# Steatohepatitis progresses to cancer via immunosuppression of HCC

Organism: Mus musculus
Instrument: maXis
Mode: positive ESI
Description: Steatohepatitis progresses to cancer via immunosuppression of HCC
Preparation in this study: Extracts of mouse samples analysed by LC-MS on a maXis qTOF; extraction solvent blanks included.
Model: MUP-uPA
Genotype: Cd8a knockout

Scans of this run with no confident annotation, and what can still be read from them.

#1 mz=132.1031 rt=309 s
> 33 %	86.096 [C5H12N+]; 132.102 [precursor]
≤ 8 %	86.057; 87.089; 113.967
Interpretation: Ion C6H14NO2+, likely [M+H]+ of C6H13NO2; structure open. Likely class: Carboxylic acids and derivatives. Confidence 0.76.

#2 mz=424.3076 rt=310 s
> 33 %	277.218 [C18H29O2+]; 323.256 [C20H35O3+]; 335.239 [C24H31O+]; 353.250 [C24H33O2+]; 371.259 [C24H35O3+]; 389.268 [C24H37O4+]; 424.302 [precursor]
8–33 %	161.134 [C12H17+]; 179.145; 295.225 [C18H31O3+]; 296.236 [C21H30N+]; 305.252; 354.253; 422.256
Interpretation: Best ion formula, uncertain: C24H42NO5+. Confidence 0.86.

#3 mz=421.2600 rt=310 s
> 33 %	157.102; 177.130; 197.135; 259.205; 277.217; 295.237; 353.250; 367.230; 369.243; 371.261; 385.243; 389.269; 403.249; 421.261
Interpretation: Best ion formula, uncertain: C24H37O6+.

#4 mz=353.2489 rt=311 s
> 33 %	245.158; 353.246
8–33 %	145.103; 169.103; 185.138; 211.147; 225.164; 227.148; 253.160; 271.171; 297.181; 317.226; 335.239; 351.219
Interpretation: Best ion formula, uncertain: C24H33O2+.

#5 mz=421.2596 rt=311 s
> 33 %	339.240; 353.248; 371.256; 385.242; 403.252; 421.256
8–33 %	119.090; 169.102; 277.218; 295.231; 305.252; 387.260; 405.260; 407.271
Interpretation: Best ion formula, uncertain: C24H37O6+. This scan alone may not settle the call.

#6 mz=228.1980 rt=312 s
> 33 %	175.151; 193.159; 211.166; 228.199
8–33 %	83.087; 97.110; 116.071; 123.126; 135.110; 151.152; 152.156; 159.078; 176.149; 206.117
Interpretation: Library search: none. No formula scored well. Small ions: 116.071 C5H10NO2+, 83.087 C6H11+.

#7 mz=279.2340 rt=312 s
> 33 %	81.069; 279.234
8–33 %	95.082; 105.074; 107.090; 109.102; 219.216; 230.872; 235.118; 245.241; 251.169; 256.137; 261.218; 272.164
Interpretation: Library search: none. No formula scored well. Small ions: 109.102 C8H13+.

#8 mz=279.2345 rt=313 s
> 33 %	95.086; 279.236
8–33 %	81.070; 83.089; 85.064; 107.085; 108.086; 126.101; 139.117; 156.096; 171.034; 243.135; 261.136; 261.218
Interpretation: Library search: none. No formula scored well. Small ions: 95.086 C7H11+.

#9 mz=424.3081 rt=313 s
> 33 %	353.250 [C24H33O2+]; 371.261 [C24H35O3+]; 389.271 [C24H37O4+]
8–33 %	145.100 [C11H13+]; 197.137; 253.199; 295.226 [C18H31O3+]; 323.262; 354.257; 355.261; 373.266; 407.281 [C24H39O5+]; 422.272; 424.307 [precursor]
Interpretation: Best ion formula, uncertain: C24H42NO5+. Confidence 0.86.
Ranked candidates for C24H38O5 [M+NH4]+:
  3-alpha-7-beta-12-keto, CC(CCC(=O)O)C1CCC2C3C(O)CC4CC(O)CCC4(C)C3CC(=O)C12C (0.26)
  7-Ketodeoxycholic acid, CC(CCC(=O)O)C1CCC2C3C(=O)CC4CC(O)CCC4(C)C3CC(O)C12C (0.15)
  none of these (0.59)

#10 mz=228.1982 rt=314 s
> 33 %	95.086 [C7H11+]; 193.160 [C13H21O+]; 228.197 [precursor]
8–33 %	81.069 [C6H9+]; 83.088; 109.102 [C8H13+]; 111.081 [C7H11O+]; 123.081 [C8H11O+]; 125.098 [C8H13O+]; 175.121; 175.151; 176.159; 191.121; 211.175
Interpretation: Best ion formula, uncertain: C13H26NO2+. This scan alone may not settle the call. Confidence 0.86.

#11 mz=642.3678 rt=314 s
> 33 %	252.092 [C9H18NO5S+]
8–33 %	126.024; 253.098; 355.265; 373.277; 640.354; 642.375
≤ 8 %	159.119 [C9H19S+]; 356.271; 368.230 [C16H34NO8+]; 391.287; 392.288; 624.351 [C33H54NO8S+]; 640.411
Interpretation: Best ion formula, uncertain: C33H56NO9S+. Confidence 0.89.

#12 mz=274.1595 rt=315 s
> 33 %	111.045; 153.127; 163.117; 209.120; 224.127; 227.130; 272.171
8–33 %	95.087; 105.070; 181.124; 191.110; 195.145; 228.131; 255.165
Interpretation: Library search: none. No formula scored well. Small ions: 105.070 C8H9+.

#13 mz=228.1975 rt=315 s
> 33 %	95.085 [C7H11+]; 175.151; 228.198 [precursor]
8–33 %	81.069 [C6H9+]; 96.085; 97.102 [C7H13+]; 99.080 [C6H11O+]; 109.104; 133.101 [C10H13+]; 137.110; 149.130; 193.159 [C13H21O+]; 194.165; 211.170 [C13H23O2+]
Interpretation: Best ion formula, uncertain: C13H26NO2+. Confidence 0.83.

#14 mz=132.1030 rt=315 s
> 33 %	86.096 [C5H12N+]; 132.103 [precursor]
8–33 %	113.960
≤ 8 %	87.101; 121.965
Interpretation: [M+H]+ of C6H13NO2; a weak lead is Leucine, CC(C)CC(N)C(=O)O or something close to it. Confidence 0.61.
Ranked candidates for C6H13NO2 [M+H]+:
  Leucine, CC(C)CC(N)C(=O)O (0.61)
  Isoleucine, CCC(C)C(N)C(=O)O (0.07)
  none of these (0.32)

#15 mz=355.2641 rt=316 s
> 33 %	355.263 [precursor]
8–33 %	145.103 [C11H13+]; 147.118; 159.118 [C12H15+]; 173.134 [C13H17+]; 337.251 [C24H33O+]; 353.245
≤ 8 %	105.072; 119.089; 121.103 [C9H13+]; 135.118 [C10H15+]; 161.131 [C12H17+]; 199.149 [C15H19+]; 213.163 [C16H21+]
Interpretation: Composition C24H35O2+; not identified further. Possibly formed in the source. Confidence 0.90.

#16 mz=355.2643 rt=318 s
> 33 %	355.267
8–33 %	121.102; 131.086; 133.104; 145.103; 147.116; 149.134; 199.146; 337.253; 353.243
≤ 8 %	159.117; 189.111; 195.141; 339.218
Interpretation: Best ion formula, uncertain: C24H35O2+. Possibly formed in the source.

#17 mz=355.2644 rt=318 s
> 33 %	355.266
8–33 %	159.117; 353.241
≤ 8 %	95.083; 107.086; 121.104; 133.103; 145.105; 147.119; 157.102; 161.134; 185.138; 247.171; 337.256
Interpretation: Best ion formula, uncertain: C24H35O2+. Possibly formed in the source.

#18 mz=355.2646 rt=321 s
> 33 %	355.264 [precursor]
8–33 %	353.233
≤ 8 %	81.071 [C6H9+]; 107.088; 109.102 [C8H13+]; 133.103 [C10H13+]; 135.119; 147.116 [C11H15+]; 159.116 [C12H15+]; 199.149 [C15H19+]; 213.164 [C16H21+]; 245.156; 261.186 [C17H25O2+]; 301.217 [C20H29O2+]
Interpretation: Best ion formula, uncertain: C24H35O2+. Possibly formed in the source. Confidence 0.89.

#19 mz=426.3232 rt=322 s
> 33 %	355.264 [C24H35O2+]; 373.275 [C24H37O3+]; 426.323 [precursor]
8–33 %	133.103 [C10H13+]; 183.117 [C14H15+]; 199.157; 259.174; 353.254; 356.265; 371.257; 374.278; 424.226; 424.271
≤ 8 %	107.084 [C8H11+]
Interpretation: [M+NH4]+ of C24H40O5; a weak lead is cholic acid, CC(CCC(=O)O)C1CCC2C3C(O)CC4CC(O)CCC4(C)C3CC(O)C12C or something close to it. Likely class: Steroids and steroid derivatives. Confidence 0.56.
Ranked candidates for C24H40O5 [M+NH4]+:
  cholic acid, CC(CCC(=O)O)C1CCC2C3C(O)CC4CC(O)CCC4(C)C3CC(O)C12C (0.10)
  1,3,12-Trihydroxycholan-24-oic acid, CC(CCC(=O)O)C1CCC2C3CCC4CC(O)CC(O)C4(C)C3CC(O)C12C (0.08)
  1beta,3alpha,7alpha-Trihydroxy-5beta-cholan-24-oic Acid, CC(CCC(=O)O)C1CCC2C3C(O)CC4CC(O)CC(O)C4(C)C3CCC12C (0.04)
  none of these (0.78)

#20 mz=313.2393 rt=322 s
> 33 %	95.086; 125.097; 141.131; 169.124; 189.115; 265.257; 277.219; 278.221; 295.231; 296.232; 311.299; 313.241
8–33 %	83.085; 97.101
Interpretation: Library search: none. No formula scored well. Losses from the precursor: H2O to 295.231, 2 H2O to 277.219. Small ions: 169.124 C10H17O2+, 125.097 C8H13O+, 97.101 C7H13+, 95.086 C7H11+, 83.085 C6H11+.

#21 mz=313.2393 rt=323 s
> 33 %	247.245; 277.218 [C18H29O2+]; 278.226; 295.227 [C18H31O3+]; 313.239 [precursor]
8–33 %	97.100 [C7H13+]; 107.085 [C8H11+]; 109.103 [C8H13+]; 111.084; 141.127 [C9H17O+]; 279.155; 293.211; 311.229; 311.301
Interpretation: Best ion formula, uncertain: C18H33O4+. Confidence 0.73.

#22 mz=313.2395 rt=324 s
> 33 %	277.218 [C18H29O2+]; 295.230 [C18H31O3+]; 313.240 [precursor]
8–33 %	97.102 [C7H13+]; 99.080 [C6H11O+]; 109.098; 125.097 [C8H13O+]; 141.130; 169.122 [C10H17O2+]; 247.246; 278.223; 279.237; 296.232; 311.296
Interpretation: Ion C18H33O4+, likely [M+H]+ of C18H32O4; structure open. This scan alone may not settle the call. Confidence 0.73.

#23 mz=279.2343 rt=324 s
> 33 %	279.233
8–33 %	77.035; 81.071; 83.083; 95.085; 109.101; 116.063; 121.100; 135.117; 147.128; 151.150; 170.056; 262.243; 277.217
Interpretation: Best ion formula, uncertain: C18H31O2+. This scan alone may not settle the call.

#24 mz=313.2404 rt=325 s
> 33 %	295.229 [C18H31O3+]; 313.238 [precursor]
8–33 %	141.128 [C9H17O+]; 163.112 [C11H15O+]; 165.129 [C11H17O+]; 169.125; 248.250; 265.259; 277.216 [C18H29O2+]; 296.235; 311.223; 311.296
≤ 8 %	179.145; 259.209
Interpretation: Best ion formula, uncertain: C18H33O4+. This scan alone may not settle the call. Confidence 0.85.

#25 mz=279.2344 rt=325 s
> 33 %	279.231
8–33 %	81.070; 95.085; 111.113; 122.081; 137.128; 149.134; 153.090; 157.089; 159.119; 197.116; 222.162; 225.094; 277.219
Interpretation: Best ion formula, uncertain: C18H31O2+. This scan alone may not settle the call.

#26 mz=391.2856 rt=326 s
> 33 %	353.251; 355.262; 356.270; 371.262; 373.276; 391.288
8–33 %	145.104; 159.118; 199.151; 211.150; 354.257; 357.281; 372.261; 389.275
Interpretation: Best ion formula, uncertain: C24H39O4+.

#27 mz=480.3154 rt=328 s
> 33 %	462.305 [C27H44NO3S+]; 463.304; 480.317 [precursor]
8–33 %	75.025 [C3H7S+]; 92.053 [C3H10NS+]; 145.101 [C11H13+]; 227.147 [C13H23OS+]; 317.231 [C21H33S+]; 335.241 [C21H35OS+]; 426.284 [C27H40NOS+]; 461.319; 477.318; 478.258; 478.307
Interpretation: Best ion formula, uncertain: C27H46NO4S+. Confidence 0.59.
Ranked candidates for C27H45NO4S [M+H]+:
  CSCCNC(=O)CCC(C)C1CCC2C3C(=O)CC4CC(O)CCC4(C)C3CC(O)C12C (0.14)
  none of these (0.86)

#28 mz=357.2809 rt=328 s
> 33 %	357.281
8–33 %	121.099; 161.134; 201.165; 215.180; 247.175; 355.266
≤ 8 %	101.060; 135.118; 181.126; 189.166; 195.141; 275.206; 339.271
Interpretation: Best ion formula, uncertain: C24H37O2+.

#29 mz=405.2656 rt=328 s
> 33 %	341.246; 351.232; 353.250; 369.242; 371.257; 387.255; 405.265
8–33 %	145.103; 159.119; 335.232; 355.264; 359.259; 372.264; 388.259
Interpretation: Best ion formula, uncertain: C24H37O5+.
